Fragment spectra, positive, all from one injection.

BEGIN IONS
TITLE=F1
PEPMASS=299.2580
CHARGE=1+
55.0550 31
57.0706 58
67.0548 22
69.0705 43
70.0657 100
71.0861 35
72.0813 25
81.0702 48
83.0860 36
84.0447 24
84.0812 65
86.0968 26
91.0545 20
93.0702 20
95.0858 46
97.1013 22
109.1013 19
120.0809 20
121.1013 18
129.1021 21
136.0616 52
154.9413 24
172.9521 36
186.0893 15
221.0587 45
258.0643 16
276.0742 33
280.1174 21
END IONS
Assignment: By mass alone: 109.1013 C8H13+, 97.1013 C7H13+, 95.0858 C7H11+, 93.0702 C7H9+, 91.0545 C7H7+, 86.0968 C5H12N+, 84.0812 C5H10N+, 84.0447 C4H6NO+, 83.0860 C6H11+, 81.0702 C6H9+, 72.0813 C4H10N+, 71.0861 C5H11+, 70.0657 C4H8N+, 69.0705 C5H9+, 67.0548 C5H7+, 57.0706 C4H9+, 55.0550 C4H7+. No formula scored well. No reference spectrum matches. It comes off at 0.9 min.

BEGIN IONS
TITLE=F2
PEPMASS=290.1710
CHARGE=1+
55.0550 14 C4H7+
56.9655 24
60.0451 16 C2H6NO+
69.0704 16 C5H9+
70.0657 72 C4H8N+
72.0813 47 C4H10N+
74.0607 16 C3H8NO+
81.0339 14 C5H5O+
81.0703 18 C6H9+
84.0448 19 C4H6NO+
84.0812 63 C5H10N+
84.9601 14
85.0289 15 C4H5O2+
86.0968 98 C5H12N+
91.0547 13 C7H7+
93.0704 15 C7H9+
110.0715 16 C5H8N3+
120.0809 19 C8H10N+
127.0390 43 C6H7O3+
129.0547 18 C6H9O3+
129.1023 17 C6H13N2O+
154.9416 13
159.0276 94 C4H5N3O4+•
172.9519 19
188.9236 26
250.8799 38
261.0544 35
268.8903 100
END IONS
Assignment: C12H24N3O5+; most likely C12H23N3O5 as [M+H]+. No structure assigned. This scan alone may not settle the call. It comes off at 0.9 min.
Candidates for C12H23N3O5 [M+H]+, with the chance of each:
  Ser-Ala-Ile, CCC(C)C(NC(=O)C(C)NC(=O)C(N)CO)C(=O)O 0.19
  Ser-Ala-Leu, CC(C)CC(NC(=O)C(C)NC(=O)C(N)CO)C(=O)O 0.05
  something else 0.76

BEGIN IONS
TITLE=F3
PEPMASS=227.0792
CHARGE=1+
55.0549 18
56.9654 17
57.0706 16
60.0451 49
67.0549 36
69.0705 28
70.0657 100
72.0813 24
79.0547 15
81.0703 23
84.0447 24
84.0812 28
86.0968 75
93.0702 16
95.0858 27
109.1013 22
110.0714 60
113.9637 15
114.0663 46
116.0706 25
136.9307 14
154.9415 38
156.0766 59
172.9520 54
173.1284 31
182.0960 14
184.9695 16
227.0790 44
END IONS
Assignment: Best ion formula, uncertain: C11H12N2NaO2+. This spectrum alone may not be enough to confirm it. It comes off at 0.9 min.

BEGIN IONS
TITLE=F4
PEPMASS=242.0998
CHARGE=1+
55.0548 2 C4H7+
56.9653 2
57.0706 2 C4H9+
67.0548 3 C5H7+
69.0705 3 C5H9+
70.0657 9 C4H8N+
72.0812 3 C4H10N+
81.0339 2 C5H5O+
81.0702 3 C6H9+
84.0448 9 C4H6NO+
84.0812 5 C5H10N+
85.0287 2 C4H5O2+
86.0968 10 C5H12N+
91.0546 2 C7H7+
93.0702 2 C7H9+
95.0859 4 C7H11+
98.9844 4
112.0370 6 C3H7NNaO2+
112.0506 4
127.0389 2 C6H7O3+
129.1020 3
132.1019 3 C6H14NO2+
153.0521 4 C6H10NaO3+ (C3H7NO2 lost)
154.9412 3
172.9519 5
197.1281 4
224.0886 5 C9H15NNaO4+ (H2O lost)
242.0993 100 C9H17NNaO5+ (precursor)
END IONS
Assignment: C9H17NNaO5+; most likely C9H17NO5 as [M+Na]+. No structure assigned. It comes off at 0.9 min.
Candidates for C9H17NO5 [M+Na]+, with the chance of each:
  pantothenic acid, CC(C)(CO)C(O)C(=O)NCCC(=O)O 0.18
  something else 0.82

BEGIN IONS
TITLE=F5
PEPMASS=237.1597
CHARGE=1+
55.0549 21 C4H7+
55.9351 16
56.9655 18
57.0705 22 C4H9+
67.0549 28 C5H7+
69.0705 22 C5H9+
70.0657 35 C4H8N+
72.0813 100 C4H10N+
79.0547 19 C6H7+
81.0340 15 C5H5O+
81.0703 28 C6H9+
84.0812 33 C5H10N+
86.0968 29 C5H12N+
89.0600 32
93.0701 21 C7H9+
95.0859 32 C7H11+
107.0493 82 C7H7O+
109.1014 16 C8H13+
120.0808 61 C8H10N+
129.1022 18 C6H13N2O+
136.9310 15
154.9418 34
172.9530 58
192.0652 30
213.9225 18
213.9409 28
220.1329 58 C13H18NO2+ (NH3 lost)
237.1591 52 C13H21N2O2+ (precursor)
END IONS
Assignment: Best ion formula, uncertain: C13H21N2O2+. It comes off at 1.0 min.
Candidates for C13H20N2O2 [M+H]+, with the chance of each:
  N-(4-aminobutyl)-3-(4-hydroxyphenyl)propanimidic acid, NCCCCNC(=O)CCc1ccc(O)cc1 0.15
  something else 0.85

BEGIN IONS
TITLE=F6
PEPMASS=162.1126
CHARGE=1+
56.9655 21
60.0814 30 C3H10N+
61.0290 14 C2H5O2+
69.0340 24 C4H5O+ (C3H11NO2 lost)
69.0705 23 C5H9+ (C2H7NO3 lost)
71.0496 12 C4H7O+ (C3H9NO2 lost)
79.0547 16 C6H7+ (CH9NO3 lost)
80.9455 27
81.0340 13 C5H5O+ (C2H11NO2 lost)
84.0448 29 C4H6NO+ (C3H10O2 lost)
84.9601 88
85.0288 37 C4H5O2+ (C3H11NO lost)
91.0546 25 C7H7+ (H9NO3 lost)
93.0703 12
99.0444 21 C5H7O2+ (C2H9NO lost)
102.0916 12 C5H12NO+ (C2H4O2 lost)
102.9705 13
103.0392 45 C4H7O3+ (C3H9N lost)
105.0701 19
114.0916 14 C6H12NO+ (CH4O2 lost)
116.0706 19 C5H10NO2+ (C2H6O lost)
116.9656 33
117.0548 22 C5H9O3+ (C2H7N lost)
117.0695 13
118.0652 36
139.9820 62
144.0654 14
162.1123 100 C7H16NO3+ (precursor)
END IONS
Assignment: Best ion formula, uncertain: C7H16NO3+. It comes off at 1.0 min.

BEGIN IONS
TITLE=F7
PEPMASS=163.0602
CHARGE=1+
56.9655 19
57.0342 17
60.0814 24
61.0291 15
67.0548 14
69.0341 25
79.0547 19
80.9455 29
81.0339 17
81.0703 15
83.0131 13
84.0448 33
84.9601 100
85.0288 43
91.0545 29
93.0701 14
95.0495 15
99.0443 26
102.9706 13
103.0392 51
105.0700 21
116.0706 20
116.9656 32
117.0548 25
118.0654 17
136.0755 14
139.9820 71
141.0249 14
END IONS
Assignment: Mass differences fit CH2O2 to 117.0548, C2H4O2 to 103.0392, CH2O2 + H2O to 99.0443. By mass alone: 117.0548 C5H9O3+, 103.0392 C4H7O3+, 95.0495 C6H7O+, 93.0701 C7H9+, 85.0288 C4H5O2+, 84.0448 C4H6NO+, 69.0341 C4H5O+, 61.0291 C2H5O2+, 57.0342 C3H5O+. No formula scored well. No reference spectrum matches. It comes off at 1.0 min.

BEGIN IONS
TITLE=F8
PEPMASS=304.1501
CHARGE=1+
55.0550 12 C4H7+
67.0548 25 C5H7+
69.0705 21 C5H9+
70.0657 44 C4H8N+
72.0814 19 C4H10N+
79.0547 17 C6H7+
81.0704 25 C6H9+
84.0449 18 C4H6NO+
84.0812 33 C5H10N+
85.0289 26 C4H5O2+
86.0968 100 C5H12N+
88.0397 24 C3H6NO2+
91.0546 16 C7H7+
93.0702 26 C7H9+
95.0859 21 C7H11+
101.0710 13 C4H9N2O+
105.0702 13 C8H9+
107.0858 14 C8H11+
110.0713 14 C5H8N3+
113.0599 83 C6H9O2+
119.0856 13 C9H11+
121.1010 17 C9H13+
127.0500 54 C5H7N2O2+
129.1024 15 C6H13N2O+
132.1018 58 C6H14NO2+
145.0606 14 C5H9N2O3+
173.0553 24 C6H9N2O4+
223.0555 15
END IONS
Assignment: C12H22N3O6+; most likely C12H21N3O6 as [M+H]+. No structure assigned. This scan alone may not settle the call. It comes off at 1.0 min.
Candidates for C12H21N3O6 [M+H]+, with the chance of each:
  Gly-Asp-Ile, CCC(C)C(NC(=O)C(CC(=O)O)NC(=O)CN)C(=O)O 0.07
  Gly-Asp-Leu, CC(C)CC(NC(=O)C(CC(=O)O)NC(=O)CN)C(=O)O 0.04
  something else 0.89

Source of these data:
Sample origin: Mus musculus
MS platform: Q Exactive Plus
This injection: health: acute Chagas disease; time: 17 days after infection; strain: C3H/HeJ; method: C8 column, positive mode, Q Exactive Plus; treatment: infected, carnitine; material: oesophagus
Data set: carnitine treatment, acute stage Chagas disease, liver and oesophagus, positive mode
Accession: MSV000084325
